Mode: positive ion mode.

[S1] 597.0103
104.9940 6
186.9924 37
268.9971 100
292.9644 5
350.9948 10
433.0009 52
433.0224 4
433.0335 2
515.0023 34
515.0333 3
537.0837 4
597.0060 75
Reads as salt cluster ion (C14H21O14Na8+). Estimated probability 0.87. tR 24 s.

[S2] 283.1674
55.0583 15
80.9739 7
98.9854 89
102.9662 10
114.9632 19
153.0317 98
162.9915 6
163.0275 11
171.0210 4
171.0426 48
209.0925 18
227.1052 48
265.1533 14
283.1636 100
Precursor loses C4H8 to 227.1052. Ranked ion formulas (unconfirmed): C12H28O5P+, score 0.85. The first would be C12H27O5P as [M+H]+. Assuming C12H28O5P+: fragment formulas: 227.1052 C8H20O5P+, 209.0925 C8H18O4P+, 171.0426 C4H12O5P+, 153.0317 C4H10O4P+, 98.9854 H4O4P+, 80.9739 H2O3P+. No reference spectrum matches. tR 36 s.

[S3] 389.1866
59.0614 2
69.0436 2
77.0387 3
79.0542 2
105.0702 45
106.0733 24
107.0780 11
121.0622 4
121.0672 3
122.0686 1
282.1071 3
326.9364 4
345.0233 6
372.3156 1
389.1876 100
Small ions: 105.0702 C8H9+, 77.0387 C6H5+. No formula scored well. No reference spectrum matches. tR 36 s.

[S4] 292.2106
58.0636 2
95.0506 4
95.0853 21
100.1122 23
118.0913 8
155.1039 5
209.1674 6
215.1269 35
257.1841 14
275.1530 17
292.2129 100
Small ions: 100.1122 C6H14N+, 95.0853 C7H11+. Ranked ion formulas (unconfirmed): C14H30NO5+, score 0.29. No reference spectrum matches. tR 27 s.

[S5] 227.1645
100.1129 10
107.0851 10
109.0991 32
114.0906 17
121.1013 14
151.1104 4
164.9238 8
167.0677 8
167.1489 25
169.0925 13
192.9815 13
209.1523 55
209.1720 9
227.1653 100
Best ion formula, uncertain: C13H23O3+. tR 28 s.

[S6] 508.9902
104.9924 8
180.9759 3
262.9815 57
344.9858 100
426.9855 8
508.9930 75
Reads as inorganic or metal-containing ion. Estimated probability 0.80. tR 24 s.

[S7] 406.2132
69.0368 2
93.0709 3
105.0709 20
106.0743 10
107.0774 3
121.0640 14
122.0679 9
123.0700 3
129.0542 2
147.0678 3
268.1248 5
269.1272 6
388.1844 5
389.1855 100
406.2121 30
Best ion formula, uncertain: C22H30NO6+. The selected precursor is its M+2 isotope peak. Estimated probability 0.81. tR 31 s.

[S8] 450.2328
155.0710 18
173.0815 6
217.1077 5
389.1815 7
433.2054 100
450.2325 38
Likely 1,4,7,14,17,20-hexaoxacyclohexacosane-8,13,21,26-tetrone, O=C1CCCCC(=O)OCCOCCOC(=O)CCCCC(=O)OCCOCCO1 (C20H32O10, [M+NH4]+). Class: Carboxylic acids and derivatives. Estimated probability 0.74. tR 24 s.
Candidates for C20H32O10 [M+NH4]+, with the chance of each: 0.74 1,4,7,14,17,20-hexaoxacyclohexacosane-8,13,21,26-tetrone, O=C1CCCCC(=O)OCCOCCOC(=O)CCCCC(=O)OCCOCCO1; 0.26 none of these
Fragment ions: 450.2325 precursor; 433.2054 C20H33O10+ (loss of NH3); 389.1815 C18H29O9+ (loss of C2H7NO); 217.1077 C10H17O5+; 173.0815 C8H13O4+; 155.0710 C8H11O3+

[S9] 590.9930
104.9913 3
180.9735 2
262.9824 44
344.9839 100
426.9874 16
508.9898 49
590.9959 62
Reads as inorganic or metal-containing ion. Estimated probability 0.80. tR 24 s.

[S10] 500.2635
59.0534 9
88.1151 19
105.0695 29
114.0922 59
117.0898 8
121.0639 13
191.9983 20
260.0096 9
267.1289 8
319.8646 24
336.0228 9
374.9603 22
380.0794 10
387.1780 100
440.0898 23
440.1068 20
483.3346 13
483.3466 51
Small ions: 114.0922 C6H12NO+, 105.0695 C8H9+. No formula scored well. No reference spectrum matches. tR 32 s.

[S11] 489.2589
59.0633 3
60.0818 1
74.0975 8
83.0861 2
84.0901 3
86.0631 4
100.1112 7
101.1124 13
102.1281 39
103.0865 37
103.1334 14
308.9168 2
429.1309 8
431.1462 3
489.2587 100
Small ions: 103.0865 C4H11N2O+, 102.1281 C6H16N+, 100.1112 C6H14N+, 83.0861 C6H11+, 74.0975 C4H12N+. No formula scored well. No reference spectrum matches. tR 32 s.

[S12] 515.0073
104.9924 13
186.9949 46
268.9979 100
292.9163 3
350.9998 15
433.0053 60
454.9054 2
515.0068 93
Reads as salt cluster ion (C12H18O12Na7+). Estimated probability 0.92. tR 24 s.

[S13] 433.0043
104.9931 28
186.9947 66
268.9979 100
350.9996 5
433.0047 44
Reads as salt cluster ion (C10H15O10Na6+). Estimated probability 0.83. tR 23 s.

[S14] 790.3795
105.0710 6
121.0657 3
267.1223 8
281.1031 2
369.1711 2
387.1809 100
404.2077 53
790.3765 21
Likely formula C22H26O6 ([2M+NH4]+, ion C44H56NO12+). Another ion of the same compound would help confirm this. Estimated probability 0.77. tR 30 s.
Fragment ions: 790.3765 precursor; 404.2077 C22H30NO6+; 387.1809 C22H27O6+; 267.1223 C14H19O5+; 105.0710 C8H9+

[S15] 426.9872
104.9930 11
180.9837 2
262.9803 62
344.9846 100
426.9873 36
Reads as inorganic or metal-containing ion. Estimated probability 0.80. tR 23 s.

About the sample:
Run details: material: lipid standards; run type: standard; method: reversed-phase LC-MS, positive mode, QTOF
Dataset: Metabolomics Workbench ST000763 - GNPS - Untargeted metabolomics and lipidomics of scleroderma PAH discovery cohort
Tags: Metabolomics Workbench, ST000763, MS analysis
